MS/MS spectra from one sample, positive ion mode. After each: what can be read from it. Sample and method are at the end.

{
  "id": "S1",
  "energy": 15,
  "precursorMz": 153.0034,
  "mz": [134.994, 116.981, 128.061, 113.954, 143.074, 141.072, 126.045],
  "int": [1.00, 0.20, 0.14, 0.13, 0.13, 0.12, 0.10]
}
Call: Precursor loses H2O to 134.994. Retention time: 767 s.

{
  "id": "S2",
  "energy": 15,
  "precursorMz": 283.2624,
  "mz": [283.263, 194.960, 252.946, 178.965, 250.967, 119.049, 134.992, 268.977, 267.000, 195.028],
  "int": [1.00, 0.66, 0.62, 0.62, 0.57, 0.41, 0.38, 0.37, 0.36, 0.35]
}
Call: Tentative composition C18H35O2+. Some main peaks are unassigned, so the spectrum may be mixed. Retention time: 770 s.

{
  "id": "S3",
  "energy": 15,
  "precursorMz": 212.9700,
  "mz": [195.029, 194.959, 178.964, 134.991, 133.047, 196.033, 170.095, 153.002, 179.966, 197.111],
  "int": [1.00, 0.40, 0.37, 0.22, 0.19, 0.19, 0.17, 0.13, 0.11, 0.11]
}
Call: Precursor loses H2O to 194.959. Retention time: 773 s.

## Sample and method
MS platform: Waters SYNAPT G2-S
